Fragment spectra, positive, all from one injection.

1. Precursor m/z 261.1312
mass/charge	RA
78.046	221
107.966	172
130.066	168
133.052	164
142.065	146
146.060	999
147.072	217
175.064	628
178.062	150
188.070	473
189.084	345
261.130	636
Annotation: No formula scored well. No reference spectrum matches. RT 21.5 min.

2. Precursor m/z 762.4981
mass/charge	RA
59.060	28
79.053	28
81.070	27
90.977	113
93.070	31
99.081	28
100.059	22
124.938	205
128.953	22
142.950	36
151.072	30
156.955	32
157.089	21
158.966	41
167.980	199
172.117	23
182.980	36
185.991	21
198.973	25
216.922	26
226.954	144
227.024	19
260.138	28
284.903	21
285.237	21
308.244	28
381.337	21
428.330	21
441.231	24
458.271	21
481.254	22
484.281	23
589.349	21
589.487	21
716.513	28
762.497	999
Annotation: Low-mass fragments fit 99.081 C6H11O+, 93.070 C7H9+, 81.070 C6H9+, 59.060 C2H7N2+. No formula scored well. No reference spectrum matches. RT 21.6 min.

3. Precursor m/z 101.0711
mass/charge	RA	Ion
58.065	100	C3H8N+ loss of HNCO
59.060	999	C2H7N2+ loss of C2H2O
60.044	43	C2H6NO+ loss of C2H3N
60.064	28
74.097	38
101.072	26	C4H9N2O+ (precursor)
Annotation: Likely formula C4H8N2O ([M+H]+, ion C4H9N2O+). (p = 0.82). RT 21.5 min.
Candidates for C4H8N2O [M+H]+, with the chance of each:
  N-(1-aminoethylidene)acetamide, CC(=O)N=C(C)N (0.20)
  N-(methyliminomethyl)acetamide, CN=CNC(C)=O (0.05)
  something else (0.75)

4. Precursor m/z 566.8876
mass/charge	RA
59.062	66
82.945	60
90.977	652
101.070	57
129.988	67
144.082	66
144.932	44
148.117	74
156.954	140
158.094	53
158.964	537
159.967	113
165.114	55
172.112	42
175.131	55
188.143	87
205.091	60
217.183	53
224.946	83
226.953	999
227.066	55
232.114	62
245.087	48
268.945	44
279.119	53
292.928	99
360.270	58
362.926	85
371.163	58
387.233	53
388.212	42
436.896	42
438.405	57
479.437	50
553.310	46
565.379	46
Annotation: Reads as inorganic or metal-containing ion. A better scan would help confirm this. (p = 0.78). RT 21.6 min.

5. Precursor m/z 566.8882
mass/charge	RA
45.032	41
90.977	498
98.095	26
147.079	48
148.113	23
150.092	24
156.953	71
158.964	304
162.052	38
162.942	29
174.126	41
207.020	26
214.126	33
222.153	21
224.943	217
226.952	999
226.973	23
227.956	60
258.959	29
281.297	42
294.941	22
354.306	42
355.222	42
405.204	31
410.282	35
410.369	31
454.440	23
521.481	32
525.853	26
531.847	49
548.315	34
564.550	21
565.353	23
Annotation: Reads as inorganic or metal-containing ion. (p = 0.80). RT 21.6 min.

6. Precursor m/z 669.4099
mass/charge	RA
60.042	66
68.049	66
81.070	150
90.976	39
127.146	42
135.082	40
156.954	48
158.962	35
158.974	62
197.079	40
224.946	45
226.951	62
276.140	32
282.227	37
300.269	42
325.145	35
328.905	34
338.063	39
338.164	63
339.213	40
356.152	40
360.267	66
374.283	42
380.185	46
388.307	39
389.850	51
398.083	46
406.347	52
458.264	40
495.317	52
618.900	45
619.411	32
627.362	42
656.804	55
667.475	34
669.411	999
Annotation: Neutral losses: C3H6 to 627.362. Low-mass fragments fit 81.070 C6H9+, 68.049 C4H6N+. No formula scored well. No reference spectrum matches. RT 21.6 min.

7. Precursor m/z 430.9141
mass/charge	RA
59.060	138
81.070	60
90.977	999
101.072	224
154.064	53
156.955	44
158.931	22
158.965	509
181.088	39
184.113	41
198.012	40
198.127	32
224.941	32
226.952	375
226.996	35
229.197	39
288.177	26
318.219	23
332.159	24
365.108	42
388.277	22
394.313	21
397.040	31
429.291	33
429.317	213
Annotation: Reads as inorganic or metal-containing ion. (p = 0.80). RT 21.5 min.

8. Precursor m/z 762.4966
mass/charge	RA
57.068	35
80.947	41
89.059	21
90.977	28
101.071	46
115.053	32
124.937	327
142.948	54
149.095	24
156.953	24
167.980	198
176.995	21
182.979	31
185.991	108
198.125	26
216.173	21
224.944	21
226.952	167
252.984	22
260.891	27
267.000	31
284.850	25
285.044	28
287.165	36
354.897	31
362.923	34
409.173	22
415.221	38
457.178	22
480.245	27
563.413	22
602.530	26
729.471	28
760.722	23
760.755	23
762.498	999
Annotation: Low-mass fragments fit 101.071 C4H9N2O+, 89.059 C4H9O2+. No formula scored well. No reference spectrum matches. RT 21.6 min.

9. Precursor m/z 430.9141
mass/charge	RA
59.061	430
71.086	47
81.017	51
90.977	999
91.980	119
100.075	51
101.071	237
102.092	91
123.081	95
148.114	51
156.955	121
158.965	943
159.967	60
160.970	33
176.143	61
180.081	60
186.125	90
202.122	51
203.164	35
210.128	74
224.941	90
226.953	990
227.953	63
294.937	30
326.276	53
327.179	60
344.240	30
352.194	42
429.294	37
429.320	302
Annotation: Reads as inorganic or metal-containing ion. (p = 0.80). RT 21.5 min.

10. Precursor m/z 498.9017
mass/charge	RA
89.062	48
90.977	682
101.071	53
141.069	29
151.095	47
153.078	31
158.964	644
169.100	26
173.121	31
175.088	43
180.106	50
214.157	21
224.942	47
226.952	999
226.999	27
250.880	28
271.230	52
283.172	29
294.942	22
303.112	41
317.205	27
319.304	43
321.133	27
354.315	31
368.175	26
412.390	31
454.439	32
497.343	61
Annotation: Reads as salt cluster ion (C7H3O10F6Na6+). (p = 0.96). RT 21.6 min.

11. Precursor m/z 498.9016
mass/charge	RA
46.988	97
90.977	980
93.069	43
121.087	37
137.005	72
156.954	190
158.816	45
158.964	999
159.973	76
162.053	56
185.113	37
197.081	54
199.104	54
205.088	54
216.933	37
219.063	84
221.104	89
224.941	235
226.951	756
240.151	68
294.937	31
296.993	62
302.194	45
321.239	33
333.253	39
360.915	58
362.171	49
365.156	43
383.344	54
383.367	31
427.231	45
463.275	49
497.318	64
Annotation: Reads as salt cluster ion (C7H3O10F6Na6+). (p = 0.96). RT 21.6 min.

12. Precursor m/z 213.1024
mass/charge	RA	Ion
84.090	42
92.049	29	C6H6N+
93.059	40
115.055	26	C9H7+ loss of C4H6N2O
118.067	33
127.049	15
128.049	33	C9H6N+ loss of C4H7NO
129.044	26
141.057	45
142.065	17
144.067	31
144.079	62
155.062	76
168.066	33
169.075	450	C11H9N2+ loss of C2H4O
170.084	430	C11H10N2+•
171.086	34
182.094	16
186.129	28
198.078	134
199.013	14
199.084	33
213.103	999	C13H13N2O+ (precursor)
Annotation: Likely formula C13H12N2O ([M+H]+, ion C13H13N2O+). A better scan would help confirm this. (p = 0.90). RT 21.6 min.
Candidates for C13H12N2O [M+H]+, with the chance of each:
  Harmine, COc1ccc2c(c1)[nH]c1c(C)nccc12 (0.23)
  6-Methoxyharman, COc1ccc2[nH]c3c(C)nccc3c2c1 (0.14)
  something else (0.63)

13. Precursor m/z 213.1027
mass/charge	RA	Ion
57.068	34
72.044	17	C3H6NO+
100.021	19
115.056	30
116.056	28
128.047	32
139.084	28
142.064	32	C10H8N+ loss of C3H5NO
143.072	46	C10H9N+•
144.068	56	C9H8N2+•
145.084	26
154.063	28
155.059	35
168.067	40
169.076	148	C11H9N2+ loss of C2H4O
170.084	279	C11H10N2+•
171.085	21
198.079	179	C12H10N2O+•
198.110	19
199.084	30
213.103	999	C13H13N2O+ (precursor)
Annotation: Likely formula C13H12N2O ([M+H]+, ion C13H13N2O+). A better scan would help confirm this. (p = 0.90). RT 21.6 min.
Candidates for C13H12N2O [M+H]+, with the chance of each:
  Harmine, COc1ccc2c(c1)[nH]c1c(C)nccc12 (0.23)
  6-Methoxyharman, COc1ccc2[nH]c3c(C)nccc3c2c1 (0.14)
  something else (0.63)

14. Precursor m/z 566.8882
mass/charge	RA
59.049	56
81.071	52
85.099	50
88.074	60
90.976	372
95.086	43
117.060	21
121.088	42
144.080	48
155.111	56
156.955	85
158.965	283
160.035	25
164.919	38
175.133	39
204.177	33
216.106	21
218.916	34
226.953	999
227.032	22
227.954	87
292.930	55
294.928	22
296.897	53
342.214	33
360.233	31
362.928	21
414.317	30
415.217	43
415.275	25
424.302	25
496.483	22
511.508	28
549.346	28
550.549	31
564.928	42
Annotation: Reads as inorganic or metal-containing ion. (p = 0.80). RT 21.6 min.

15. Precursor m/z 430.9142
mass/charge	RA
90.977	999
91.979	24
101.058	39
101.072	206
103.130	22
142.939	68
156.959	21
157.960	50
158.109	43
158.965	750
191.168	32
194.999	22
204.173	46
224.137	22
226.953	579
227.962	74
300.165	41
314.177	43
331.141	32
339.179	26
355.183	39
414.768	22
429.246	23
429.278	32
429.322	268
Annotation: Reads as salt cluster ion (C6H6O12Na7+). (p = 0.84). RT 21.6 min.

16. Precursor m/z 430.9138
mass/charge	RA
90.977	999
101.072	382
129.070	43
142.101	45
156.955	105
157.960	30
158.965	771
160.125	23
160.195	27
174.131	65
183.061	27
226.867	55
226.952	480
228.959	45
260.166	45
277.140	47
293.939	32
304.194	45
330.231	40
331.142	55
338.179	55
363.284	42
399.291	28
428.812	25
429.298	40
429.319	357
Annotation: Reads as salt cluster ion (C6H6O12Na7+). (p = 0.84). RT 21.6 min.

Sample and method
Organism: Pseudomonas aeruginosa
MS platform: timsTOF Pro
Time: grown to OD600 about 2
Method: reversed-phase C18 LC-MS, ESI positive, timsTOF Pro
Strain: isolate F2059
Material: bacterial cell pellet
Extract: methanol
Medium: LB medium
Data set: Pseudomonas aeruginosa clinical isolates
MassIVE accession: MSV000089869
